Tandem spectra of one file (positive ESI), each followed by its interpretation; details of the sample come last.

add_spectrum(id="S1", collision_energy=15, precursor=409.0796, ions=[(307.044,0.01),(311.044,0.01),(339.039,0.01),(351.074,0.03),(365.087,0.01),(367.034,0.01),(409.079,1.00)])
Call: Reads as iron adduct ion (FeC14H25O10+). This scan alone may not settle the call. (p = 0.75).

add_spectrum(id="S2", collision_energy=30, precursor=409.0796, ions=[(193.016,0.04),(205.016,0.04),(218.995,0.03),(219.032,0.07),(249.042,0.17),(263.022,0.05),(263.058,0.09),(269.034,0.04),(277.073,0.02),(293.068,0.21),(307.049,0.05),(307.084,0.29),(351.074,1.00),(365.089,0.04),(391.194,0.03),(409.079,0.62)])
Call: Reads as iron adduct ion (FeC14H25O10+). This scan alone may not settle the call. (p = 0.75).

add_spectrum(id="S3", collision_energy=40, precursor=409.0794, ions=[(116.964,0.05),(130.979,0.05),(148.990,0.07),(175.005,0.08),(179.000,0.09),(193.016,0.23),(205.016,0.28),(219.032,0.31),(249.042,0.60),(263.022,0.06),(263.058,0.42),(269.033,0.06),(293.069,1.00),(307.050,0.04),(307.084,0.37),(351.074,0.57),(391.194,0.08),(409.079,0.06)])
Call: Reads as iron adduct ion (FeC14H25O10+). (p = 0.76).

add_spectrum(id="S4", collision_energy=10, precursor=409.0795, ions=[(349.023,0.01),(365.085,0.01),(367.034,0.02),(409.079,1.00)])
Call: Reads as iron adduct ion (FeC14H25O10+). This scan alone may not settle the call. (p = 0.75).

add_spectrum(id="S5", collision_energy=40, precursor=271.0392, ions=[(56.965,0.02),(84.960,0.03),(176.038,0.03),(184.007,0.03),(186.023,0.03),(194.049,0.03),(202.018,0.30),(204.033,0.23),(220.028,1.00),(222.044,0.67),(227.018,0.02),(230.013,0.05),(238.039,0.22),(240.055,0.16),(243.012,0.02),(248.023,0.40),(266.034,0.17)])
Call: Likely metal adduct ion. (p = 0.66).

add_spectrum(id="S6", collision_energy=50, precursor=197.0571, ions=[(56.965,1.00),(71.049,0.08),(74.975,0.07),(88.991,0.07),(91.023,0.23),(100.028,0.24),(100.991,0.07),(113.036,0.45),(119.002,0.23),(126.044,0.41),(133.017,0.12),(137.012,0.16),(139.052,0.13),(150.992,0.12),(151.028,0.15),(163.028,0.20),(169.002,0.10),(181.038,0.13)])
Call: By mass alone: 71.049 C4H7O+.

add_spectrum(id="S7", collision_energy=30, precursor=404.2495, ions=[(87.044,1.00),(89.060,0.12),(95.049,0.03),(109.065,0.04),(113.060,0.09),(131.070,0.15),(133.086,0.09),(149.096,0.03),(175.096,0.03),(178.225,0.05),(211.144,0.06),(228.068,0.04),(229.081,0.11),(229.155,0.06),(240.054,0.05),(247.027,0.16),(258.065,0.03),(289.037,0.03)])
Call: By mass alone: 133.086 C6H13O3+, 131.070 C6H11O3+, 113.060 C6H9O2+, 89.060 C4H9O2+, 87.044 C4H7O2+.

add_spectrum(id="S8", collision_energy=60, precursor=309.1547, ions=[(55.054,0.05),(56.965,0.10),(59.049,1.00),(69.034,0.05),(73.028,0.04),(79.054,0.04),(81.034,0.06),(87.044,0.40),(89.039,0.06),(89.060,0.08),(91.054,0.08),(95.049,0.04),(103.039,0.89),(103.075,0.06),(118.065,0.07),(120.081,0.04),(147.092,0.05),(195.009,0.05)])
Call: Likely formula C13H24O8 ([M+H]+, ion C13H25O8+). (p = 0.71).
Peak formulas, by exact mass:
  103.075 C5H11O2+
  103.039 C4H7O3+
  91.054 C7H7+
  89.060 C4H9O2+
  89.039 C7H5+
  87.044 C4H7O2+
  81.034 C5H5O+
  73.028 C3H5O2+
  69.034 C4H5O+
  59.049 C3H7O+
  55.054 C4H7+

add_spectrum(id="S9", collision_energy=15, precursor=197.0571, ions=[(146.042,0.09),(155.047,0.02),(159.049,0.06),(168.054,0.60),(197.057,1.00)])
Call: Tentative formulas, best first: C6H14O5P+ (score 0.09, explains 61%).

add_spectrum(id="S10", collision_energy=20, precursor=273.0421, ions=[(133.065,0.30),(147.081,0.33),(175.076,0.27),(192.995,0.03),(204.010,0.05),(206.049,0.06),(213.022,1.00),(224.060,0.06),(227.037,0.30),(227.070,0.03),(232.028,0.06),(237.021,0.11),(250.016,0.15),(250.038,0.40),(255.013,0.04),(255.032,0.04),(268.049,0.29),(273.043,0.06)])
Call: Losses from the precursor: 2 H2O to 237.021, CH2O2 to 227.037, C2H4O2 to 213.022.

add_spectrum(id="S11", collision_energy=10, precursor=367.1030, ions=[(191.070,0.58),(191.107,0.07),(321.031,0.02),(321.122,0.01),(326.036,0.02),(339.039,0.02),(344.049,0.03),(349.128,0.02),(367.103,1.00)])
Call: Likely formula C17H18O9 ([M+H]+, ion C17H19O9+). This scan alone may not settle the call. (p = 0.82).
Peak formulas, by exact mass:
  367.103 C17H19O9+ (precursor)
  191.107 C12H15O2+
  191.070 C11H11O3+

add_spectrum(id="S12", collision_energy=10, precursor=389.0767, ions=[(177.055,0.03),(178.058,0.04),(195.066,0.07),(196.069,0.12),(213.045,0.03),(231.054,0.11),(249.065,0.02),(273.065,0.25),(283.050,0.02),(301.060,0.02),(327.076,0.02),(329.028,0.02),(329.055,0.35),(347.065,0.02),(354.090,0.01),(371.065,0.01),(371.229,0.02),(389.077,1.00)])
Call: Losses from the precursor: C2H4O2 to 329.055. Tentative formulas, best first: C13H17N4O8S+ (score 0.64, explains 83%). If right, neutral C13H16N4O8S, [M+H]+. If C13H17N4O8S+: fragment formulas: 347.065 C11H15N4O7S+, 329.055 C11H13N4O6S+, 327.076 C12H15N4O5S+, 301.060 C10H13N4O5S+, 283.050 C10H11N4O4S+, 249.065 C7H13N4O4S+, 213.045 C7H9N4O2S+, 195.066 C10H11O4+, 177.055 C10H9O3+.

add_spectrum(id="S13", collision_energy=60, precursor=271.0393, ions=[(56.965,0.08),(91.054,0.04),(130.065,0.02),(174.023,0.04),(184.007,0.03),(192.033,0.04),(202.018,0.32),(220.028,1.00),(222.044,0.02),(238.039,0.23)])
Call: Tentative formulas, best first: C10H11N2O5S+ (score 0.09, explains 60%).

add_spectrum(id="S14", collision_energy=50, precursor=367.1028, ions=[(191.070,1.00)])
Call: Likely formula C17H18O9 ([M+H]+, ion C17H19O9+). (p = 0.88).
Peak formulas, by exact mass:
  191.070 C11H11O3+

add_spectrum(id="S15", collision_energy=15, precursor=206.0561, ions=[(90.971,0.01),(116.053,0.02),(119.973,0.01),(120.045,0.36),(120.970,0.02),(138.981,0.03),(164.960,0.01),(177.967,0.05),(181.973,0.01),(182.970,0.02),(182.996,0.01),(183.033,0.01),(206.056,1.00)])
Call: Best ion formula, uncertain: C9H8N3O3+. (p = 0.78).
Peak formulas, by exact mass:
  206.056 C9H8N3O3+ (precursor)
  120.045 C7H6NO+ loss of C2H2N2O2
Ranked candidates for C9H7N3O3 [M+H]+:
  12% 5-(4-aminophenyl)-1,2,4-oxadiazole-3-carboxylic acid, Nc1ccc(-c2nc(C(=O)O)no2)cc1
  88% other

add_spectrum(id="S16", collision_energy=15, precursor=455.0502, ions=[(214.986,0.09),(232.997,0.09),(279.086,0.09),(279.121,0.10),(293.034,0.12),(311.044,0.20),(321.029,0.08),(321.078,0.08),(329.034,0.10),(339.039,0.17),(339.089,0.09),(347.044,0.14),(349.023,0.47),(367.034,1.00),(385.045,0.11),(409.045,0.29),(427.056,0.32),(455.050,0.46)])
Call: Likely metal adduct ion. This scan alone may not settle the call. (p = 0.81).

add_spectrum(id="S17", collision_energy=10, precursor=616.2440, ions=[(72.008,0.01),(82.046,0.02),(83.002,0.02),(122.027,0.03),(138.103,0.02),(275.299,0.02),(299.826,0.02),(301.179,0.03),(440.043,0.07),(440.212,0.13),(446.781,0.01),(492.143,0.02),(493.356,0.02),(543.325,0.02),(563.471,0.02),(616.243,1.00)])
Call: Best ion formula, uncertain: C28H42NO12S+. This scan alone may not settle the call.

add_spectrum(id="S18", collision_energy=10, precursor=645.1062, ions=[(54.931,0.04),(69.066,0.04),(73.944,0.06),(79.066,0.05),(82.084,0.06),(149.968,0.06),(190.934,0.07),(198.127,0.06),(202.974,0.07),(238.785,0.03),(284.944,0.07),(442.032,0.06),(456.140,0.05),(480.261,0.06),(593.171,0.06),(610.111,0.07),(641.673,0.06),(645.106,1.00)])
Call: Best ion formula, uncertain: C27H26NaO17+. This scan alone may not settle the call.

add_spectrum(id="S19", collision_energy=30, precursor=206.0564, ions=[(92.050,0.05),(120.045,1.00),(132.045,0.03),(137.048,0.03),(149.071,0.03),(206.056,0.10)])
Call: Best ion formula, uncertain: C9H8N3O3+. (p = 0.78).
Peak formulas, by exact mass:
  206.056 C9H8N3O3+ (precursor)
  120.045 C7H6NO+ loss of C2H2N2O2
  92.050 C6H6N+
Ranked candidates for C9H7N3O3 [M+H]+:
  12% 5-(4-aminophenyl)-1,2,4-oxadiazole-3-carboxylic acid, Nc1ccc(-c2nc(C(=O)O)no2)cc1
  88% other

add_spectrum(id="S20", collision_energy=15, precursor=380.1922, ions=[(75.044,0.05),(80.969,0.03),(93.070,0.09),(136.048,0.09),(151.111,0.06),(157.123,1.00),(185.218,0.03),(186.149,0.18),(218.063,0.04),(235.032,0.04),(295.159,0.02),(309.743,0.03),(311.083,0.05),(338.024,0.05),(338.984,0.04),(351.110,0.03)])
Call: By mass alone: 157.123 C9H17O2+, 93.070 C7H9+. Tentative formulas, best first: C16H30NO9+ (score 0.30, explains 43%).

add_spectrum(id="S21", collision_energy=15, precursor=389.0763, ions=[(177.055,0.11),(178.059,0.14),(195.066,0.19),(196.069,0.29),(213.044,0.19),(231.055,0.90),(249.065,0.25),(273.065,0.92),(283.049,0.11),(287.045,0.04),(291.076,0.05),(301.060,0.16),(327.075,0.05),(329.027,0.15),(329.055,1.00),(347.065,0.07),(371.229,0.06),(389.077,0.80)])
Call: Losses from the precursor: C2H4O2 to 329.055, C6H8O6 to 213.044. Tentative formulas, best first: C13H17N4O8S+ (score 0.40, explains 90%).

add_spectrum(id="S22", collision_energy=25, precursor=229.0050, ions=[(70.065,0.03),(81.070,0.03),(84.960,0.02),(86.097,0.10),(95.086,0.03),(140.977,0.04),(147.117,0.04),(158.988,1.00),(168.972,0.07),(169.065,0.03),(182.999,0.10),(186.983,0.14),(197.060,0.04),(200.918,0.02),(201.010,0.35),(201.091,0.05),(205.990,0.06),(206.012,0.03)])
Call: Losses from the precursor: CO to 201.010.

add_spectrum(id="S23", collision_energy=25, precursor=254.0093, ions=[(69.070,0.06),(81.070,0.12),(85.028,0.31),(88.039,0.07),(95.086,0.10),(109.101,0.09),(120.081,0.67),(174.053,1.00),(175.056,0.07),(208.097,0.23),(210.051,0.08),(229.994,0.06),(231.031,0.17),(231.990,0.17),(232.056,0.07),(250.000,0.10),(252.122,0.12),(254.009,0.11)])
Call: Losses from the precursor: SO3 to 174.053. By mass alone: 88.039 C3H6NO2+.

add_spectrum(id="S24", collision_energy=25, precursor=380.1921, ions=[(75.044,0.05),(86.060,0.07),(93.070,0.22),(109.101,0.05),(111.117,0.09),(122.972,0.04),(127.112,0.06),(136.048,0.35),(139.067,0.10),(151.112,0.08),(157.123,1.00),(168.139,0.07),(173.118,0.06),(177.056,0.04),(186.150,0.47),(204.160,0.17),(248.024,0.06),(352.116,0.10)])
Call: Losses from the precursor: C6H8O6 to 204.160. By mass alone: 173.118 C9H17O3+, 168.139 C10H18NO+, 157.123 C9H17O2+, 151.112 C10H15O+, 127.112 C8H15O+, 111.117 C8H15+, 109.101 C8H13+, 93.070 C7H9+, 86.060 C4H8NO+.

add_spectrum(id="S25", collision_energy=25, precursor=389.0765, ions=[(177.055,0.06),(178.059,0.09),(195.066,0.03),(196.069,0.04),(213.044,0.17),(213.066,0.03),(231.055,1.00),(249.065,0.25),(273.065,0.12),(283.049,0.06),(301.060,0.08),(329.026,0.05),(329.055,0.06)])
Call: Losses from the precursor: C6H8O6 to 213.044. Tentative formulas, best first: C13H17N4O8S+ (score 0.69, explains 92%). If right, neutral C13H16N4O8S, [M+H]+. If C13H17N4O8S+: peaks explained: 329.055 C11H13N4O6S+, 301.060 C10H13N4O5S+, 249.065 C7H13N4O4S+, 213.044 C7H9N4O2S+, 177.055 C10H9O3+.

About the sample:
Species named by the depositors: Homo sapiens
Data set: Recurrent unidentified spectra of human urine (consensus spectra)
